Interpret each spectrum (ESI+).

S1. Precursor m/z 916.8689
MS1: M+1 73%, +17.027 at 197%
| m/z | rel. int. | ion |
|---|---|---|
| 97.101 | 12 | C7H13+ |
| 107.085 | 6 | C8H11+ |
| 109.101 | 12 | C8H13+ |
| 111.117 | 7 | C8H15+ |
| 121.101 | 13 | C9H13+ |
| 123.117 | 6 | C9H15+ |
| 135.116 | 11 | C10H15+ |
| 149.133 | 6 | C11H17+ |
| 163.148 | 4 | C12H19+ |
| 265.253 | 7 | C18H33O+ |
| 279.269 | 7 |  |
| 282.315 | 5 | C19H40N+ |
| 538.538 | 4 |  |
| 588.302 | 4 |  |
| 603.534 | 37 | C39H71O4+ |
| 604.545 | 6 |  |
| 617.550 | 100 | C40H73O4+ |
| 618.554 | 12 |  |
| 631.567 | 42 | C41H75O4+ |
| 632.561 | 6 | C40H74NO4+ |
| 865.083 | 4 |  |
Assignment: C59H114NO5+; most likely C59H110O5 as [M+NH4]+. No structure assigned. Estimated probability 0.72. tR 21.7 min. Energy setting: 30.

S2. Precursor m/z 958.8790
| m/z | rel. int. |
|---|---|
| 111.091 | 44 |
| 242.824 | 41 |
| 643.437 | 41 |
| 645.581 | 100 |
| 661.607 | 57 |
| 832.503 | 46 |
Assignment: Tentative composition C61H116NO6+. The spectrum may be mixed. tR 21.7 min. Energy setting: 30.

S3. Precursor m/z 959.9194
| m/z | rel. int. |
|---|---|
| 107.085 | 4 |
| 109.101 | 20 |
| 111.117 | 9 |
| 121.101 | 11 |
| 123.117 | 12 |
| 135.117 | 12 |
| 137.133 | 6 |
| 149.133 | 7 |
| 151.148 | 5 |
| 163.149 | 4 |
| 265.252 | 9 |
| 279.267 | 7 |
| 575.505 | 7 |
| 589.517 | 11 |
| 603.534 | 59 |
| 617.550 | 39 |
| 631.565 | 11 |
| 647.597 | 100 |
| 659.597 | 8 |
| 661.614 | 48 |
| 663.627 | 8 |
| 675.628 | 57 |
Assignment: Low-mass fragments fit 137.133 C10H17+, 135.117 C10H15+, 123.117 C9H15+, 121.101 C9H13+, 111.117 C8H15+, 109.101 C8H13+. The spectrum may be mixed. tR 21.7 min. Energy setting: 30.

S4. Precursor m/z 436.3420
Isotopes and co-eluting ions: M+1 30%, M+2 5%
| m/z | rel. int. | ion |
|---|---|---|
| 59.994 | 9 |  |
| 71.085 | 12 | C5H11+ |
| 88.112 | 10 |  |
| 149.023 | 100 | C8H5O3+ |
| 167.035 | 21 |  |
| 236.742 | 10 |  |
Assignment: C26H46NO4+; most likely C26H42O4 as [M+NH4]+. No structure assigned. Likely class: Benzene and substituted derivatives. Estimated probability 0.92. tR 21.8 min. Energy setting: 30.
Ranked candidates for C26H42O4 [M+NH4]+: Dinonyl phthalate, CCCCCCCCCOC(=O)c1ccccc1C(=O)OCCCCCCCCC (0.11) | Octyl decyl phthalate, CCCCCCCCCCOC(=O)c1ccccc1C(=O)OCCCCCCCC (0.05) | 1-O-heptyl 2-O-undecyl benzene-1,2-dicarboxylate, CCCCCCCCCCCOC(=O)c1ccccc1C(=O)OCCCCCCC (0.04) | bis(2-ethylheptyl) benzene-1,2-dicarboxylate, CCCCCC(CC)COC(=O)c1ccccc1C(=O)OCC(CC)CCCCC (0.03) | none of these (0.77)

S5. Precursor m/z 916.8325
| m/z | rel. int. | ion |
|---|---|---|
| 97.101 | 13 | C7H13+ |
| 109.101 | 18 | C8H13+ |
| 111.117 | 7 | C8H15+ |
| 113.096 | 4 |  |
| 121.101 | 11 | C9H13+ |
| 123.117 | 7 | C9H15+ |
| 135.117 | 12 | C10H15+ |
| 137.132 | 4 | C10H17+ |
| 149.133 | 8 | C11H17+ |
| 265.253 | 9 | C18H33O+ |
| 268.300 | 4 |  |
| 282.314 | 9 |  |
| 318.210 | 4 |  |
| 371.270 | 4 |  |
| 494.433 | 4 |  |
| 563.771 | 4 |  |
| 603.537 | 40 |  |
| 604.536 | 4 |  |
| 617.551 | 100 | C40H73O4+ |
| 618.551 | 10 |  |
| 631.565 | 37 | C41H75O4+ |
| 645.911 | 4 |  |
Assignment: Tentative composition C58H110NO6+. The spectrum may be mixed. tR 21.8 min. Energy setting: 30.

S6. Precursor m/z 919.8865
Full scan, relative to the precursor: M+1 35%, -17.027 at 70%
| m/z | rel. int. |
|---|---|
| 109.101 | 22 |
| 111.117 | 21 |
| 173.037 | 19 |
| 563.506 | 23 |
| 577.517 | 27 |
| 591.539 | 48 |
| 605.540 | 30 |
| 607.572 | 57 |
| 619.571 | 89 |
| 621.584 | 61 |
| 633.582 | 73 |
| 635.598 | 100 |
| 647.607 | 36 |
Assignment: Composition C59H116NO5+; not identified further. The selected precursor is its M+1 isotope peak. tR 21.7 min. Energy setting: 30.

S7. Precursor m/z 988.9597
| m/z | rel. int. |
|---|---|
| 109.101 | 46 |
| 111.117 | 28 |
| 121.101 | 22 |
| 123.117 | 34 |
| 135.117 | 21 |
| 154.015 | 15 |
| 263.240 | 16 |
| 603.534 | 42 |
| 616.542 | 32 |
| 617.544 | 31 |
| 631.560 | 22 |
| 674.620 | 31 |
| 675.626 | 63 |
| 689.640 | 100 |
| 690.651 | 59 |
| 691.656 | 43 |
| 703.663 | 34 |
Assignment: Low-mass fragments fit 135.117 C10H15+, 121.101 C9H13+, 111.117 C8H15+, 109.101 C8H13+. The spectrum may be mixed. tR 21.7 min. Energy setting: 30.

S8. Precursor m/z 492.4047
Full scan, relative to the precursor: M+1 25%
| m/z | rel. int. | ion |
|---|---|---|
| 102.127 | 100 | C6H16N+ |
Assignment: Tentative composition C30H54NO4+. Estimated probability 0.72. tR 21.7 min. Energy setting: 30.

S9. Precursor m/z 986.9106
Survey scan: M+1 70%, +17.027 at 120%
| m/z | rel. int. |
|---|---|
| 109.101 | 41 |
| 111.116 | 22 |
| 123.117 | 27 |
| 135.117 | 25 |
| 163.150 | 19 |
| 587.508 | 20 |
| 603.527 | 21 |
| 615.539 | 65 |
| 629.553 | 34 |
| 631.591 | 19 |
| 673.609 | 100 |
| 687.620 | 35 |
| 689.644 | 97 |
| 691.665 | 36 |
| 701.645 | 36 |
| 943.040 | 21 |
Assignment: Composition C63H120NO6+; not identified further. tR 21.8 min. Energy setting: 30.

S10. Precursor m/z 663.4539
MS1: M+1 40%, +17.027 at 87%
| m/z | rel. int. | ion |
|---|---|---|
| 81.056 | 5 |  |
| 130.875 | 6 |  |
| 439.202 | 20 | C26H32O4P+ |
| 495.265 | 100 | C30H40O4P+ (loss of C12H24) |
| 496.267 | 8 |  |
| 551.326 | 55 | C34H48O4P+ (loss of C8H16) |
| 552.326 | 6 |  |
| 607.392 | 23 | C38H56O4P+ (loss of C4H8) |
| 638.602 | 6 |  |
Assignment: Likely Tris(2,4-di-tert-butylphenyl)phosphate, CC(C)(C)c1ccc(OP(=O)(Oc2ccc(C(C)(C)C)cc2C(C)(C)C)Oc2ccc(C(C)(C)C)cc2C(C)(C)C)c(C(C)(C)C)c1 (C42H63O4P, [M+H]+). Likely class: Organic phosphoric acids and derivatives. Estimated probability 0.82. tR 21.7 min. Energy setting: 30.
Ranked candidates for C42H63O4P [M+H]+: Tris(2,4-di-tert-butylphenyl)phosphate, CC(C)(C)c1ccc(OP(=O)(Oc2ccc(C(C)(C)C)cc2C(C)(C)C)Oc2ccc(C(C)(C)C)cc2C(C)(C)C)c(C(C)(C)C)c1 (0.82) | none of these (0.18)

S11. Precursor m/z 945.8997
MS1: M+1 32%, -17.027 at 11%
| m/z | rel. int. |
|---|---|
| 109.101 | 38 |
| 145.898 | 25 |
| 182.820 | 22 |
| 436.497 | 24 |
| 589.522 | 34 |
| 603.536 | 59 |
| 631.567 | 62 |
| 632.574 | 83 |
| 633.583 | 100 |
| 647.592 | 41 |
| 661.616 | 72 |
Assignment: Tentative composition C61H118NO5+. The selected precursor is its M+1 isotope peak. tR 21.7 min. Energy setting: 30.

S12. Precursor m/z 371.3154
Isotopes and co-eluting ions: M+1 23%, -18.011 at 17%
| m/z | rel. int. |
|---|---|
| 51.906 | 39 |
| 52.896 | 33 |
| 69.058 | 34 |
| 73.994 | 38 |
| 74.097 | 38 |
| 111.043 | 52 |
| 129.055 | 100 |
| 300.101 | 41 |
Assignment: Tentative composition C22H43O4+. Some main peaks are unassigned, so the spectrum may be mixed. tR 21.8 min. Energy setting: 30.

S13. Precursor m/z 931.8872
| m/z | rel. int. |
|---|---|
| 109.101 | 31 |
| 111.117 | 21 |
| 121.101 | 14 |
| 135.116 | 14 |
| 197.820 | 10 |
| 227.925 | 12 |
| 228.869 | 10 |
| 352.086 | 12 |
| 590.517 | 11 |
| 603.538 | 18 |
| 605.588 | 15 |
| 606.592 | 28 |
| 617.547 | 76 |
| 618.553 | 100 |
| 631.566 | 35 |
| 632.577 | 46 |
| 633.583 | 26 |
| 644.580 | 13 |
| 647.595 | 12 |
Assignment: Tentative composition C60H116NO5+. The selected precursor is its M+1 isotope peak. tR 21.7 min. Energy setting: 30.

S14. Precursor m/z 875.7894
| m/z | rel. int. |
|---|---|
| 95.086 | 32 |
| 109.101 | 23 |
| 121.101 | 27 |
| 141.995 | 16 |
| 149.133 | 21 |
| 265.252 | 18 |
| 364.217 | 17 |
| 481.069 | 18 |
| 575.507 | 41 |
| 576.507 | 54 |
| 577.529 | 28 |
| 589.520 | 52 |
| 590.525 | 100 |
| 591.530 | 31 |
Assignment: Tentative composition C55H104NO6+. The selected precursor is its M+1 isotope peak. tR 21.7 min. Energy setting: 30.

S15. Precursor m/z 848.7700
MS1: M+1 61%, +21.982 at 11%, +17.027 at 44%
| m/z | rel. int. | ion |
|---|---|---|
| 97.101 | 23 | C7H13+ |
| 265.254 | 24 |  |
| 326.019 | 26 |  |
| 514.886 | 21 |  |
| 549.487 | 42 | C35H65O4+ |
| 563.501 | 100 | C36H67O4+ |
| 575.515 | 27 |  |
| 589.524 | 44 |  |
Assignment: Tentative composition C53H102NO6+. tR 21.7 min. Energy setting: 30.

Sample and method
Organism or sample type: Caenorhabditis elegans
Acquired on: Thermo Orbitrap ID-X Tribrid
Sample metadata: time: day 1 adult; material: whole worms (day 1 adults); medium: NGM plates with OP50, 51 mM NaCl; method: positive mode lipidomics, C18; genotype: wild type; sample source: C.Elegans tissue
Project: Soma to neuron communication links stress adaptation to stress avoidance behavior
